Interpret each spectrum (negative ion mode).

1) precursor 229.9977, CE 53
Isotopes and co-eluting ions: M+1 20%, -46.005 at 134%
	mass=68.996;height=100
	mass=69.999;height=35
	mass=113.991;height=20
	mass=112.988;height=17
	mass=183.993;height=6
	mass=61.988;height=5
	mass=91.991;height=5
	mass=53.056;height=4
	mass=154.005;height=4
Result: Tentative composition C4H3F6O4-. What was isolated is the M+1 isotope of that ion. Estimated probability 0.80. Observed at 1847 s.

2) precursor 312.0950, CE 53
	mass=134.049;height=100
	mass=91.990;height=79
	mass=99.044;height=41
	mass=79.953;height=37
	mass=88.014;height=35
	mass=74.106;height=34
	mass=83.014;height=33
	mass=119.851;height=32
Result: The ion is C11H14N5O6-. A better scan would help confirm this. Estimated probability 0.94. Observed at 1847 s.
Fragment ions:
- 83.014 C4H3O2-
- 134.049 C7H6N2O-•
Candidates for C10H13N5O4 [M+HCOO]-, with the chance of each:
- Adenosine, Nc1ncnc2c1ncn2C1OC(CO)C(O)C1O, p=0.28
- something else, p=0.72

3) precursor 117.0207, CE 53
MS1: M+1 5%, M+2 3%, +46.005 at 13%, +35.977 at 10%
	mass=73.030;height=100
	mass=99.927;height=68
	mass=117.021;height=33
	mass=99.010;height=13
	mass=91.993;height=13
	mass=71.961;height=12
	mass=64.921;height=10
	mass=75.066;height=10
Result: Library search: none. No confident formula. Mass differences fit H2O to 99.010. Small ions: 73.030 C3H5O2-. Observed at 1850 s.

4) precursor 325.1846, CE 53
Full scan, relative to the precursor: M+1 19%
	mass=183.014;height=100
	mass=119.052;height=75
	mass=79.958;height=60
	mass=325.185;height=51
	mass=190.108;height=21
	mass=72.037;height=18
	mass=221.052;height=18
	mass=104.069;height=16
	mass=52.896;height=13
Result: Tentative composition C18H29O3S-. A better scan would help confirm this. Observed at 1850 s.

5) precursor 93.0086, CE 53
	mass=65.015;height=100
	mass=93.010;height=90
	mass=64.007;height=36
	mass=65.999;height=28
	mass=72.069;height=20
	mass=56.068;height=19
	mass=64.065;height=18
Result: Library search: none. No confident formula. Mass differences fit CO to 65.015. The spectrum may be mixed. Observed at 1856 s.

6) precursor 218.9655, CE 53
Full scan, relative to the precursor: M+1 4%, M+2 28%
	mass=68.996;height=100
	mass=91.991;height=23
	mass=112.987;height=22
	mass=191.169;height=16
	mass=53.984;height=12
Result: Tentative composition C3H2ClF6O2-. A better scan would help confirm this. Estimated probability 0.83. Observed at 1857 s.
Fragment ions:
- 68.996 CF3-

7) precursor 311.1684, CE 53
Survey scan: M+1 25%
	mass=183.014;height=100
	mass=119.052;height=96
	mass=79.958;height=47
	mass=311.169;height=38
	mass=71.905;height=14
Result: The ion is C17H27O3S-. A better scan would help confirm this. Observed at 1857 s.

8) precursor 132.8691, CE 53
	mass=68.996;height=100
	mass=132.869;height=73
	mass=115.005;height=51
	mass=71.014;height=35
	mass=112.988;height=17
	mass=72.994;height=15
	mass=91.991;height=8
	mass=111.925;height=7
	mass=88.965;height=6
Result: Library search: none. No confident formula. The spectrum may be mixed. Observed at 1860 s.

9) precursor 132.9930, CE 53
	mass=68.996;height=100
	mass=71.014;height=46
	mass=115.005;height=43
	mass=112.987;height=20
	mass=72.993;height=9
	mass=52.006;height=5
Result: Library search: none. No confident formula. Small ions: 71.014 C3H3O2-. The spectrum may be mixed. Observed at 1860 s.

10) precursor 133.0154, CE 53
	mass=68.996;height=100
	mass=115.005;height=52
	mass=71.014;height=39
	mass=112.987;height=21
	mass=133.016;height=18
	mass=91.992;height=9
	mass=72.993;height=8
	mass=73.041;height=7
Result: Tentative composition C5HN4O-. A better scan would help confirm this. The spectrum may be mixed. Observed at 1863 s.

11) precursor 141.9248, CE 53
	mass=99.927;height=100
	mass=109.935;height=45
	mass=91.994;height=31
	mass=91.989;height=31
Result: Likely inorganic or metal-containing ion. A better scan would help confirm this. Estimated probability 0.78. Observed at 1863 s.

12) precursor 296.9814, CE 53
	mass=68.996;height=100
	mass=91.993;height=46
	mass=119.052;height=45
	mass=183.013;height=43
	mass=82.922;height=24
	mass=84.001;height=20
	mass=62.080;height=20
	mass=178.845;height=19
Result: Tentative composition C5H4F6NaO6-. This ion alone may not settle the call. Much of the strong signal is not assigned to this ion. Observed at 1864 s.

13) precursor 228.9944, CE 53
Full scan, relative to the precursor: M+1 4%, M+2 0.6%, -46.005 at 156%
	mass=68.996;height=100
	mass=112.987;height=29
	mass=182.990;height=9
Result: Tentative composition C4H3F6O4-. Estimated probability 0.84. Observed at 1866 s.
Fragment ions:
- 68.996 CF3-
- 182.990 C3HF6O2- loss of CH2O2

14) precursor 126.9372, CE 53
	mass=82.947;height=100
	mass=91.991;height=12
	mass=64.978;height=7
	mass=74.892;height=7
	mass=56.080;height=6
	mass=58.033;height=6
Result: Likely inorganic or metal-containing ion. Estimated probability 0.65. Observed at 1866 s.

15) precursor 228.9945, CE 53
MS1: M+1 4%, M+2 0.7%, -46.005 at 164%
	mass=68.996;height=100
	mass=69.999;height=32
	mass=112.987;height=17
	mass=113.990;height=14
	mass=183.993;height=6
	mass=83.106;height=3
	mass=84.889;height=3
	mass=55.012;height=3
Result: The ion is C4H3F6O4-. Likely class: Organooxygen compounds. A better scan would help confirm this. Estimated probability 0.97. Observed at 1869 s.
Fragment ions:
- 68.996 CF3-

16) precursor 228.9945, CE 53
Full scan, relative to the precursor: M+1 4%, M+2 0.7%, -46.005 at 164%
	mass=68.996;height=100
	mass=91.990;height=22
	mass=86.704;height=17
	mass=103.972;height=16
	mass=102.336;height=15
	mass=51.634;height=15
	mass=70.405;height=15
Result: The ion is C4H3F6O4-. Likely class: Organooxygen compounds. A better scan would help confirm this. Estimated probability 0.97. Observed at 1870 s.
Fragment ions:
- 68.996 CF3-

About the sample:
Instrument: Thermo Q Exactive Orbitrap
Preparation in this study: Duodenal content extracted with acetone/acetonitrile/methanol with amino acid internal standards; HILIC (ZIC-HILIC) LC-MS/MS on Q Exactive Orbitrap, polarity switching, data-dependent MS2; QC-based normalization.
Run type: pooled QC
Sample: chromatography: HILIC; Merck SeQuant ZIC-HILIC (150 x 2.1 mm, 5 µm); material: Duodenum
Data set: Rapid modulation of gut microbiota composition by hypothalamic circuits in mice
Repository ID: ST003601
